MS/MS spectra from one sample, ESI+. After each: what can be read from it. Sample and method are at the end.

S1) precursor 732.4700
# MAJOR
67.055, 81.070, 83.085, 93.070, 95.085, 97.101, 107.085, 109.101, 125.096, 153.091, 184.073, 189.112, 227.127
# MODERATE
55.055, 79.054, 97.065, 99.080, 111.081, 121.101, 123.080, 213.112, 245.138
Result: Small ions: 109.101 C8H13+, 107.085 C8H11+, 97.101 C7H13+, 95.085 C7H11+, 93.070 C7H9+, 83.085 C6H11+, 81.070 C6H9+, 79.054 C6H7+, 67.055 C5H7+, 55.055 C4H7+. Tentative formulas, best first: C41H66NO10+ (score 0.10, explains 100%). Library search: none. Retention 306 s.

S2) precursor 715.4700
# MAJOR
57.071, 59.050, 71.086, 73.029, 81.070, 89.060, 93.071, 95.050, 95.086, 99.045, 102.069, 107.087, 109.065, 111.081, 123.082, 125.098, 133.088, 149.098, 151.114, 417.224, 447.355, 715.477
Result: Small ions: 111.081 C7H11O+, 107.087 C8H11+, 99.045 C5H7O2+, 95.086 C7H11+, 95.050 C6H7O+, 93.071 C7H9+, 89.060 C4H9O2+, 81.070 C6H9+, 73.029 C3H5O2+, 71.086 C5H11+, 59.050 C3H7O+, 57.071 C4H9+. No formula scored well. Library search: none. Retention 344 s.

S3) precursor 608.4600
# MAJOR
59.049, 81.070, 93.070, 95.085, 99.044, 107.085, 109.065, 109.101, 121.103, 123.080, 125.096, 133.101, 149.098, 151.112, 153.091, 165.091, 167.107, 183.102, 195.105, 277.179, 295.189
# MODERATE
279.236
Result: Small ions: 109.101 C8H13+, 107.085 C8H11+, 95.085 C7H11+, 93.070 C7H9+, 81.070 C6H9+, 59.049 C3H7O+. Tentative formulas, best first: C32H67NO7P+ (score 0.10, explains 96%). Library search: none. Retention 340 s.

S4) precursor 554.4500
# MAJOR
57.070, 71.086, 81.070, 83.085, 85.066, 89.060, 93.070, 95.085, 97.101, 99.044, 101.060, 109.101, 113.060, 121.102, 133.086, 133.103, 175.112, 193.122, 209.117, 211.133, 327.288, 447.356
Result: Small ions: 109.101 C8H13+, 97.101 C7H13+, 95.085 C7H11+, 93.070 C7H9+, 89.060 C4H9O2+, 85.066 C5H9O+, 83.085 C6H11+, 81.070 C6H9+, 71.086 C5H11+, 57.070 C4H9+. No formula scored well. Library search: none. Retention 344 s.

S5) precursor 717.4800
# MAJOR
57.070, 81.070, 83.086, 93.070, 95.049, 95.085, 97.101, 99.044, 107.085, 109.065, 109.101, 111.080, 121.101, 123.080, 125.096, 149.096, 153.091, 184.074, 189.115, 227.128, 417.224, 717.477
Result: Tentative composition C35H71N2NaO9P+. Another ion of the same compound would help confirm this. Retention 341 s.
Fragment ions: 57.070 = C4H9+ | 81.070 = C6H9+ | 83.086 = C6H11+ | 93.070 = C7H9+ | 95.049 = C6H7O+ | 95.085 = C7H11+ | 97.101 = C7H13+ | 99.044 = C5H7O2+ | 107.085 = C8H11+ | 109.065 = C7H9O+ | 109.101 = C8H13+ | 111.080 = C7H11O+ | 717.477 = precursor

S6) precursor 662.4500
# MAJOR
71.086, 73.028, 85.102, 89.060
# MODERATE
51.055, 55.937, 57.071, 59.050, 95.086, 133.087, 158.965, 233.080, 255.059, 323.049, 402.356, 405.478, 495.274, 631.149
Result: Ion C34H64NO11+, likely [M+NH4]+ of C34H60O11; structure open. Class: Benzene and substituted derivatives. Retention 377 s.
Fragment ions: 57.071 = C4H9+ | 59.050 = C3H7O+ | 71.086 = C5H11+ | 73.028 = C3H5O2+ | 85.102 = C6H13+ | 89.060 = C4H9O2+ | 95.086 = C7H11+ | 233.080 = C13H13O4+ | 402.356 = C23H48NO4+
Ranked candidates for C34H60O11 [M+NH4]+: CCCCCCCCCc1ccc(OCCOCCOCCOCCOCCOCCOCCOCCOCCOC=O)cc1 (in silico), p=0.14 | CCCCCCCCCc1ccc(OCCOCCOCCOCCOCCOCCOCCOCCOCCC(=O)O)cc1, p=0.13 | CCCCCCCCCc1ccc(OCCOCCOCCOCCOCCOCCOCCOCCOCC(=O)OC)cc1, p=0.05 | not listed, p=0.68

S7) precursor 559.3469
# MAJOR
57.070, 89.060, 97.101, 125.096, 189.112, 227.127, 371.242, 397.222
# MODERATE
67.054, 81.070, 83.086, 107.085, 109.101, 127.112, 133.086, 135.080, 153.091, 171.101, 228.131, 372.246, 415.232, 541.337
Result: Tentative composition C29H51O10+. Retention 316 s.
Fragment ions: 57.070 = C4H9+ | 67.054 = C5H7+ | 81.070 = C6H9+ | 83.086 = C6H11+ | 89.060 = C4H9O2+ | 97.101 = C7H13+ | 107.085 = C8H11+ | 109.101 = C8H13+ | 127.112 = C8H15O+ | 171.101 = C9H15O3+ | 189.112 = C9H17O4+ | 227.127 = C12H19O4+ | 371.242 = C20H35O6+ (C9H16O4 lost) | 397.222 = C21H33O7+ (C8H18O3 lost) | 415.232 = C21H35O8+ (C8H16O2 lost) | 541.337 = C29H49O9+ (H2O lost)

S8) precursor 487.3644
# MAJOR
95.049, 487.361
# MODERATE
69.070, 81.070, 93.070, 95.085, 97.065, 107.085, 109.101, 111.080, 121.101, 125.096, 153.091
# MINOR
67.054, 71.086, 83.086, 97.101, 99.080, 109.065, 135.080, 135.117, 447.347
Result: Ion C25H52NaO7+, likely [M+Na]+ of C25H52O7; structure open. Another ion of the same compound would help confirm this. Retention 324 s.
Fragment ions: 67.054 = C5H7+ | 69.070 = C5H9+ | 71.086 = C5H11+ | 81.070 = C6H9+ | 83.086 = C6H11+ | 93.070 = C7H9+ | 95.049 = C6H7O+ | 95.085 = C7H11+ | 97.065 = C6H9O+ | 97.101 = C7H13+ | 99.080 = C6H11O+ | 107.085 = C8H11+ | 109.065 = C7H9O+ | 109.101 = C8H13+ | 111.080 = C7H11O+ | 135.117 = C10H15+ | 487.361 = precursor

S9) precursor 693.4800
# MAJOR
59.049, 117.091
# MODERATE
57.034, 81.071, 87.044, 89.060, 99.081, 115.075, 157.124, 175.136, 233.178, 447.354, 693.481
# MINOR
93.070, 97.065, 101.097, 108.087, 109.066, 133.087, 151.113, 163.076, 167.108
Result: Small ions: 157.124 C9H17O2+, 99.081 C6H11O+, 89.060 C4H9O2+, 87.044 C4H7O2+, 81.071 C6H9+, 59.049 C3H7O+, 57.034 C3H5O+. No formula scored well. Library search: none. Retention 354 s.

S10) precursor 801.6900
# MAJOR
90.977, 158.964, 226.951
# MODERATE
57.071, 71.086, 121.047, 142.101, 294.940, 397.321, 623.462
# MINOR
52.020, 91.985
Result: Small ions: 71.086 C5H11+, 57.071 C4H9+. No formula scored well. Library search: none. Retention 424 s.

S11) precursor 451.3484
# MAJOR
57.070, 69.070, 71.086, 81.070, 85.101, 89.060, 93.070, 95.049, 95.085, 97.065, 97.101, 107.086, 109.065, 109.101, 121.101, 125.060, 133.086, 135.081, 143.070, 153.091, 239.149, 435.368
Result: Small ions: 109.101 C8H13+, 107.086 C8H11+, 97.101 C7H13+, 95.085 C7H11+, 93.070 C7H9+, 89.060 C4H9O2+, 85.101 C6H13+, 81.070 C6H9+, 71.086 C5H11+, 69.070 C5H9+, 57.070 C4H9+. No formula scored well. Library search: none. Retention 329 s.

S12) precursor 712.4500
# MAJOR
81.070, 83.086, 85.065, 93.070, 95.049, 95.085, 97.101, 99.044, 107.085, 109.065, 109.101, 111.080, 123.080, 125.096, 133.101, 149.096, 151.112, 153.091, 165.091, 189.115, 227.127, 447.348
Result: Small ions: 109.101 C8H13+, 107.085 C8H11+, 97.101 C7H13+, 95.085 C7H11+, 93.070 C7H9+, 83.086 C6H11+, 81.070 C6H9+. No formula scored well. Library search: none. Retention 310 s.

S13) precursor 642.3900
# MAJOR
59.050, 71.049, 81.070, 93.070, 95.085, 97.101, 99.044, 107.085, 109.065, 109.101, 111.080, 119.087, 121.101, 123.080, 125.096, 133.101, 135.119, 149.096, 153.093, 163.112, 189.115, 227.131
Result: Small ions: 109.101 C8H13+, 107.085 C8H11+, 97.101 C7H13+, 95.085 C7H11+, 93.070 C7H9+, 81.070 C6H9+, 59.050 C3H7O+. No formula scored well. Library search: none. Retention 307 s.

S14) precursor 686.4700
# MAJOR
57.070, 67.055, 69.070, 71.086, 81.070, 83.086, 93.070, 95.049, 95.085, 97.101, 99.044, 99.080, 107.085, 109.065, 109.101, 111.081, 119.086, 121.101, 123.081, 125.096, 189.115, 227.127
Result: Tentative composition C33H68NO13+. The call may need more than this one scan. Retention 330 s.
Fragment ions: 57.070 = C4H9+ | 67.055 = C5H7+ | 69.070 = C5H9+ | 71.086 = C5H11+ | 81.070 = C6H9+ | 83.086 = C6H11+ | 93.070 = C7H9+ | 95.049 = C6H7O+ | 95.085 = C7H11+ | 97.101 = C7H13+ | 99.044 = C5H7O2+ | 99.080 = C6H11O+ | 107.085 = C8H11+ | 109.065 = C7H9O+ | 109.101 = C8H13+ | 111.081 = C7H11O+ | 119.086 = C9H11+ | 227.127 = C12H19O4+

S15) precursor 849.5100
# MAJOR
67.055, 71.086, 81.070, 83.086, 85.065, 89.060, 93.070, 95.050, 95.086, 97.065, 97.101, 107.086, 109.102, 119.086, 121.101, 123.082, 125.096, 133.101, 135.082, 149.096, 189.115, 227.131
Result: Small ions: 119.086 C9H11+, 109.102 C8H13+, 107.086 C8H11+, 97.101 C7H13+, 95.086 C7H11+, 95.050 C6H7O+, 93.070 C7H9+, 89.060 C4H9O2+, 83.086 C6H11+, 81.070 C6H9+, 71.086 C5H11+, 67.055 C5H7+. No formula scored well. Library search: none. Retention 324 s.

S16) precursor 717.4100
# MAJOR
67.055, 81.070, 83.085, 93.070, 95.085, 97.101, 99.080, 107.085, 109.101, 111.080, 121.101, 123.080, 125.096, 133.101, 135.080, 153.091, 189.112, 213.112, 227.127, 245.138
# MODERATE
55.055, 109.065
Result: Small ions: 109.101 C8H13+, 107.085 C8H11+, 97.101 C7H13+, 95.085 C7H11+, 93.070 C7H9+, 83.085 C6H11+, 81.070 C6H9+, 67.055 C5H7+, 55.055 C4H7+. No formula scored well. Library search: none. Retention 309 s.

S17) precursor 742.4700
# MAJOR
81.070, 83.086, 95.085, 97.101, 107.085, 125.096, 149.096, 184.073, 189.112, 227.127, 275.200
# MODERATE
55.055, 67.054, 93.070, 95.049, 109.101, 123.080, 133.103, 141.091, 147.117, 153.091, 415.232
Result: Small ions: 147.117 C11H15+, 109.101 C8H13+, 107.085 C8H11+, 97.101 C7H13+, 95.085 C7H11+, 93.070 C7H9+, 83.086 C6H11+, 81.070 C6H9+, 67.054 C5H7+, 55.055 C4H7+. No formula scored well. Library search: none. Retention 308 s.

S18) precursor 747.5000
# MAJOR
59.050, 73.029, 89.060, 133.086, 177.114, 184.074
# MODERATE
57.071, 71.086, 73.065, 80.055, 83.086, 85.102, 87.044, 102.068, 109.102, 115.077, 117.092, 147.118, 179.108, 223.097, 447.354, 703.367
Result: Small ions: 117.092 C6H13O2+, 109.102 C8H13+, 89.060 C4H9O2+, 87.044 C4H7O2+, 85.102 C6H13+, 83.086 C6H11+, 73.029 C3H5O2+, 71.086 C5H11+, 59.050 C3H7O+, 57.071 C4H9+. No formula scored well. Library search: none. Retention 353 s.

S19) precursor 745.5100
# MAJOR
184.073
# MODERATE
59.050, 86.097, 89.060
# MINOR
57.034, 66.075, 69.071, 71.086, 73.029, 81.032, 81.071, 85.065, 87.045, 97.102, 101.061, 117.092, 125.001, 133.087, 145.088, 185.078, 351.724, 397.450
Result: Small ions: 89.060 C4H9O2+, 86.097 C5H12N+, 59.050 C3H7O+. No formula scored well. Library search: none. Retention 360 s.

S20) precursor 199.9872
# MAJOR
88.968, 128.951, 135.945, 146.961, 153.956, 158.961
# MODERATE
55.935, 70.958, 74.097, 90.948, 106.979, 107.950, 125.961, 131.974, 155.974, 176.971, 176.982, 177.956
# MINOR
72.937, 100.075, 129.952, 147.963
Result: Reads as inorganic or metal-containing ion. Retention 540 s.

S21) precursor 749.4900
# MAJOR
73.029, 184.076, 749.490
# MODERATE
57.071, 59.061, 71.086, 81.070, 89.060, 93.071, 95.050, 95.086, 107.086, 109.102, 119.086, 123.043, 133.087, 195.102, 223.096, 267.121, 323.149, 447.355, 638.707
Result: Small ions: 119.086 C9H11+, 109.102 C8H13+, 107.086 C8H11+, 95.086 C7H11+, 93.071 C7H9+, 89.060 C4H9O2+, 81.070 C6H9+, 73.029 C3H5O2+, 71.086 C5H11+, 59.061 C2H7N2+, 57.071 C4H9+. No formula scored well. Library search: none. Retention 351 s.

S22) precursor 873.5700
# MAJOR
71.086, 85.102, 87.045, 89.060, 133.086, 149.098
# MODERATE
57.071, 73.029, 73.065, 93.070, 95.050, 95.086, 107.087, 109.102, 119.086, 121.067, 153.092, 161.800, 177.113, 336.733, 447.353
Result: Small ions: 119.086 C9H11+, 109.102 C8H13+, 107.087 C8H11+, 95.086 C7H11+, 93.070 C7H9+, 89.060 C4H9O2+, 87.045 C4H7O2+, 85.102 C6H13+, 73.029 C3H5O2+, 71.086 C5H11+, 57.071 C4H9+. No formula scored well. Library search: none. Retention 351 s.

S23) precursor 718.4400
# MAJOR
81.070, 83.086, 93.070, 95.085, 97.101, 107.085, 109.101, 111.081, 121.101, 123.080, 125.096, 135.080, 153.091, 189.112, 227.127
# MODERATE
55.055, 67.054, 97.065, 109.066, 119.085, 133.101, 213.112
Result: Small ions: 119.085 C9H11+, 109.101 C8H13+, 109.066 C7H9O+, 107.085 C8H11+, 97.101 C7H13+, 95.085 C7H11+, 93.070 C7H9+, 83.086 C6H11+, 81.070 C6H9+, 67.054 C5H7+, 55.055 C4H7+. No formula scored well. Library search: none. Retention 307 s.

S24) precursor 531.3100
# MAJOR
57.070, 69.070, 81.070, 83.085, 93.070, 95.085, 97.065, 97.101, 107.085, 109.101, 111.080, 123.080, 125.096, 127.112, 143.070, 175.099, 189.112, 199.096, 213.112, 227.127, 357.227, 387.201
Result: Small ions: 109.101 C8H13+, 107.085 C8H11+, 97.101 C7H13+, 95.085 C7H11+, 93.070 C7H9+, 83.085 C6H11+, 81.070 C6H9+, 69.070 C5H9+, 57.070 C4H9+. Tentative formulas, best first: C26H47N2O7S+ (score 0.42, explains 100%); C34H43O5+ (score 0.11, explains 96%). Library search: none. Retention 309 s.

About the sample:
Organism or sample type: Homo sapiens
MS platform: Q Exactive
Preparation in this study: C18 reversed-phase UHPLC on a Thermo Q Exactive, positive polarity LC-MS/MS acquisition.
Method: C18 RP-UHPLC, positive mode, Q Exactive
Material: feces
Project: ONR HumanStudy
Keywords: Sleep
Repository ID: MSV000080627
